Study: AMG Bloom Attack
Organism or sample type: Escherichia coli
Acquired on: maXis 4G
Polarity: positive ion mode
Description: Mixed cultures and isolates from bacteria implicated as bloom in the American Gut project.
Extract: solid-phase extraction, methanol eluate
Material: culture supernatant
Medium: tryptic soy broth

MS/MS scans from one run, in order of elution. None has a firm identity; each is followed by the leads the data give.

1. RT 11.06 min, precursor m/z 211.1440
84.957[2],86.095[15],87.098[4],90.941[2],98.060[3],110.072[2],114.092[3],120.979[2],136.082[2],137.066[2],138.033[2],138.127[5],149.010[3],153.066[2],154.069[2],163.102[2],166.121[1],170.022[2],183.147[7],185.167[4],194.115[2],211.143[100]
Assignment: C11H19N2O2+; most likely C11H18N2O2 as [M+H]+. No structure assigned. Class: Carboxylic acids and derivatives. Confidence 0.74.
Candidates for C11H18N2O2 [M+H]+, with the chance of each: Cyclo(proline-leucine), CC(C)CC1NC(=O)C2CCCN2C1=O (43%) | CCCCC1NC(=O)C2CCCN2C1=O (6%) | something else (51%)
Assigned peaks: 86.095 C5H12N+ | 98.060 C5H8NO+ | 114.092 C6H12NO+ loss of C5H7NO | 138.127 C9H16N+ loss of C2H3NO2 | 153.066 C7H9N2O2+ loss of C4H10 | 166.121 C10H16NO+ loss of CH3NO | 183.147 C10H19N2O+ loss of CO | 194.115 C11H16NO2+ loss of NH3 | 211.143 C11H19N2O2+ precursor

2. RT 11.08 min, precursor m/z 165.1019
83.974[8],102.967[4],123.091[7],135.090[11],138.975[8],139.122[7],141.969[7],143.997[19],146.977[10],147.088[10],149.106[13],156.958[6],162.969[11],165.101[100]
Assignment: Tentative composition C9H13N2O+. This scan alone may not settle the call.

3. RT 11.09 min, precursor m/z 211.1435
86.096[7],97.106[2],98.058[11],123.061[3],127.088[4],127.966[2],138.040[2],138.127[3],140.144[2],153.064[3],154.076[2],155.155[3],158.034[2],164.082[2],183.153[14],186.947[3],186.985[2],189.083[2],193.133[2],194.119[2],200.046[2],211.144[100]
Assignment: Tentative composition C11H19N2O2+.

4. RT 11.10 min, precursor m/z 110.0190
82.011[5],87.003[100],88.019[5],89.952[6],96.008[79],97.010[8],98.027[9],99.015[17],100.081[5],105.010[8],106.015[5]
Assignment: Reads as magnesium adduct ion (MgC2H7O2Na+). Confidence 0.81.

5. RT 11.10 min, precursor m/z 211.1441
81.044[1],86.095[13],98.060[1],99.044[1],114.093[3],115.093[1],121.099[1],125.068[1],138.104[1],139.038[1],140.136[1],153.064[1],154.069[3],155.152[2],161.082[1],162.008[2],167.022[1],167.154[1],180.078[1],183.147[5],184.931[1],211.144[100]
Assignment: [M+H]+ of C11H18N2O2; a weak lead is Cyclo(proline-leucine), CC(C)CC1NC(=O)C2CCCN2C1=O or something close to it. Class: Carboxylic acids and derivatives. Confidence 0.57.
Candidates for C11H18N2O2 [M+H]+, with the chance of each: Cyclo(proline-leucine), CC(C)CC1NC(=O)C2CCCN2C1=O (57%) | CCCCC1NC(=O)C2CCCN2C1=O (7%) | something else (36%)
Assigned peaks: 81.044 C4H5N2+ | 86.095 C5H12N+ | 98.060 C5H8NO+ | 99.044 C5H7O2+ | 121.099 C9H13+ loss of C2H6N2O2 | 153.064 C7H9N2O2+ loss of C4H10 | 155.152 C9H19N2+ loss of C2O2 | 167.154 C10H19N2+ loss of CO2 | 183.147 C10H19N2O+ loss of CO | 211.144 C11H19N2O2+ precursor

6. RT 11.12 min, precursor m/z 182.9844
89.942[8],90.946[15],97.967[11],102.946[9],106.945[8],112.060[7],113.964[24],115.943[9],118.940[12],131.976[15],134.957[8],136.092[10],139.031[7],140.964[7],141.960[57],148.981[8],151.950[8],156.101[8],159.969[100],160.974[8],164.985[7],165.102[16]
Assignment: Likely inorganic or metal-containing ion. This scan alone may not settle the call. Confidence 0.78.

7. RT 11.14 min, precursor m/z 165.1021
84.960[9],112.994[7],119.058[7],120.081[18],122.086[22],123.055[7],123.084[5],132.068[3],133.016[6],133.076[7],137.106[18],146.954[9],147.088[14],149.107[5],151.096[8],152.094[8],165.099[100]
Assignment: Losses from the precursor: CO to 137.106, CH4O to 133.076, C3H6 to 123.055, CH3NO to 120.081. By mass alone: 120.081 C8H10N+.

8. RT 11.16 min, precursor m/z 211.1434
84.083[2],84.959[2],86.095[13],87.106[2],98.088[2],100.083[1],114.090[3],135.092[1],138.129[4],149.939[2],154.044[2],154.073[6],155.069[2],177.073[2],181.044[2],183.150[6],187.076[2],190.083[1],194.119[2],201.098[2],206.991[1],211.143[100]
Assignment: [M+H]+ of C11H18N2O2; a weak lead is Cyclo(proline-leucine), CC(C)CC1NC(=O)C2CCCN2C1=O or something close to it.

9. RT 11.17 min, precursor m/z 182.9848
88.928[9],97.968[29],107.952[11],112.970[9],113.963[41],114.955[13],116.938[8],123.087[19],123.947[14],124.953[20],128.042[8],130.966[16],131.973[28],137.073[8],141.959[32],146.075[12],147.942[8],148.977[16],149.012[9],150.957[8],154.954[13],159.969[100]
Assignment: Likely inorganic or metal-containing ion. This scan alone may not settle the call. Confidence 0.78.

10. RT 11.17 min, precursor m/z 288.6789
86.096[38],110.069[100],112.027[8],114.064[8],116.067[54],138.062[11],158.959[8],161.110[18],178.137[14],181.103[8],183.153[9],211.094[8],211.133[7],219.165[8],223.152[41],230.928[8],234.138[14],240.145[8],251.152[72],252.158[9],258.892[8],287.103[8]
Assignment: By mass alone: 86.096 C5H12N+.

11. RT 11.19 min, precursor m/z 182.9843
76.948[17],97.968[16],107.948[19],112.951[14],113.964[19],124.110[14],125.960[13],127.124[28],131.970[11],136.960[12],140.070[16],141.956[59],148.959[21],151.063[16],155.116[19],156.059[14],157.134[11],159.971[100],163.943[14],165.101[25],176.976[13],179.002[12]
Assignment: Likely inorganic or metal-containing ion. This scan alone may not settle the call. Confidence 0.78.

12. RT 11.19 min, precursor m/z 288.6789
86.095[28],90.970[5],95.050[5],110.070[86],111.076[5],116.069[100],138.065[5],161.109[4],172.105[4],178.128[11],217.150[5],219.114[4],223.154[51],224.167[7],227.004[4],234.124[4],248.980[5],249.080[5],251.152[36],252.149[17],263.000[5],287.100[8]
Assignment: By mass alone: 86.095 C5H12N+.

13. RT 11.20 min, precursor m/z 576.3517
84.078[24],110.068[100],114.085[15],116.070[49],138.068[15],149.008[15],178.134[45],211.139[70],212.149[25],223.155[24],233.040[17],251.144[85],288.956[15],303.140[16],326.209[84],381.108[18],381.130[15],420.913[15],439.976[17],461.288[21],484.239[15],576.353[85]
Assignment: Tentative composition C28H46N7O6+. Confidence 0.58.
Candidates for C28H45N7O6 [M+H]+, with the chance of each: CC(C)CC(NC(=O)C1CCCN1C(=O)C(CC(C)C)NC(=O)C(N)Cc1cnc[nH]1)C(=O)N1CCCC1C(=O)O (18%) | CCC(C)C(NC(=O)C1CCCN1C(=O)C(NC(=O)C(N)Cc1cnc[nH]1)C(C)CC)C(=O)N1CCCC1C(=O)O (in silico) (5%) | CC(C)CC(N)C(=O)NC(Cc1cnc[nH]1)C(=O)N1CCCC1C(=O)NC(CC(C)C)C(=O)N1CCCC1C(=O)O (in silico) (5%) | something else (72%)
Assigned peaks: 116.070 C5H10NO2+ | 178.134 C10H16N3+ | 211.139 C6H19N4O4+ | 212.149 C9H18N5O+ | 233.040 C8H5N6O3+ | 303.140 C10H19N6O5+ | 576.353 C28H46N7O6+ precursor

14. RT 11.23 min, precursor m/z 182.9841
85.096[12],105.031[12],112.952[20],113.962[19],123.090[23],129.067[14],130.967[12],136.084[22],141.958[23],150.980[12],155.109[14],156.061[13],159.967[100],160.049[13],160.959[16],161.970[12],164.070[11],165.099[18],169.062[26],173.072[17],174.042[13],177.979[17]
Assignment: Likely inorganic or metal-containing ion. This scan alone may not settle the call. Confidence 0.78.

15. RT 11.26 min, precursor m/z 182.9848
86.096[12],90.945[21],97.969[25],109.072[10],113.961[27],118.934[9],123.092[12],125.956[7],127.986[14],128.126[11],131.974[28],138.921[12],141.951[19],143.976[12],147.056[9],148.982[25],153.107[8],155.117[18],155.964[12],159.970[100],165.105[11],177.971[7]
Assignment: Likely inorganic or metal-containing ion. This scan alone may not settle the call. Confidence 0.78.

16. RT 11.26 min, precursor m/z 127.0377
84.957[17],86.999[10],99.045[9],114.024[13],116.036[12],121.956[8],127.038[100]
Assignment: Tentative composition C6H7O3+. This scan alone may not settle the call.

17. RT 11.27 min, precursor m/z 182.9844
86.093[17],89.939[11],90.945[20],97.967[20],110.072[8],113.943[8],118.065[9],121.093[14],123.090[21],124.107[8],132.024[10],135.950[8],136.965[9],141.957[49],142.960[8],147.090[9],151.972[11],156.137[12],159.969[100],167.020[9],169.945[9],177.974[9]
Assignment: Likely inorganic or metal-containing ion. This scan alone may not settle the call. Confidence 0.78.

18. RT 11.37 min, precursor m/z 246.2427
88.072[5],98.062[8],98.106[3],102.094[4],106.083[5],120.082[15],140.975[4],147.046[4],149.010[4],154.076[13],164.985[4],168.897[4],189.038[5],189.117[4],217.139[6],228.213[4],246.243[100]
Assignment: Tentative composition C14H32NO2+. This scan alone may not settle the call.

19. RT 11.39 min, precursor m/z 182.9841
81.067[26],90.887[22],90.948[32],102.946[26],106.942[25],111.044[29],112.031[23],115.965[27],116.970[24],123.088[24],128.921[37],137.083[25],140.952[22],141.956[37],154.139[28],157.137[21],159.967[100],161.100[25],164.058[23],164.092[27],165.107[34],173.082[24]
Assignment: Likely inorganic or metal-containing ion. This scan alone may not settle the call. Confidence 0.78.

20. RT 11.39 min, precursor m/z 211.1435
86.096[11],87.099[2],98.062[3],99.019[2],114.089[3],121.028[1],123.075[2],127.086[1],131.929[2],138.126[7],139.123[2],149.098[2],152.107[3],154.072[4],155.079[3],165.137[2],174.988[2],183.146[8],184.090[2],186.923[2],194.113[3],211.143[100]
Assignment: [M+H]+ of C11H18N2O2; a weak lead is Cyclo(proline-leucine), CC(C)CC1NC(=O)C2CCCN2C1=O or something close to it. Class: Carboxylic acids and derivatives. Confidence 0.57.
Candidates for C11H18N2O2 [M+H]+, with the chance of each: Cyclo(proline-leucine), CC(C)CC1NC(=O)C2CCCN2C1=O (57%) | CCCCC1NC(=O)C2CCCN2C1=O (5%) | something else (38%)
Assigned peaks: 86.096 C5H12N+ | 99.019 C3H3N2O2+ | 114.089 C6H12NO+ loss of C5H7NO | 127.086 C6H11N2O+ loss of C5H8O | 138.126 C9H16N+ loss of C2H3NO2 | 139.123 C8H15N2+ loss of C3H4O2 | 152.107 C9H14NO+ loss of C2H5NO | 165.137 C10H17N2+ loss of CH2O2 | 183.146 C10H19N2O+ loss of CO | 211.143 C11H19N2O2+ precursor

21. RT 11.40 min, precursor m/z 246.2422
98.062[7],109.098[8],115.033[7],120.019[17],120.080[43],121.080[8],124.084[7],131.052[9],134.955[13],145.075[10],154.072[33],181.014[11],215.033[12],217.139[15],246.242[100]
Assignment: Composition C14H32NO2+; not identified further. This scan alone may not settle the call.

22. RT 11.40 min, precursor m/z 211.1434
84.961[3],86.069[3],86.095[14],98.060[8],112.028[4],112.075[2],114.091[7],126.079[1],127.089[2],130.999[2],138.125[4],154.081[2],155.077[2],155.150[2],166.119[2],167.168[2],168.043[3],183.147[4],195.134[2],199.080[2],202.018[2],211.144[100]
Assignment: [M+H]+ of C11H18N2O2; a weak lead is Cyclo(proline-leucine), CC(C)CC1NC(=O)C2CCCN2C1=O or something close to it. Class: Carboxylic acids and derivatives. Confidence 0.55.
Candidates for C11H18N2O2 [M+H]+, with the chance of each: Cyclo(proline-leucine), CC(C)CC1NC(=O)C2CCCN2C1=O (34%) | CCCCC1NC(=O)C2CCCN2C1=O (8%) | something else (58%)
Assigned peaks: 86.095 C5H12N+ | 98.060 C5H8NO+ | 112.075 C6H10NO+ loss of C5H9NO | 114.091 C6H12NO+ loss of C5H7NO | 138.125 C9H16N+ loss of C2H3NO2 | 183.147 C10H19N2O+ loss of CO | 211.144 C11H19N2O2+ precursor
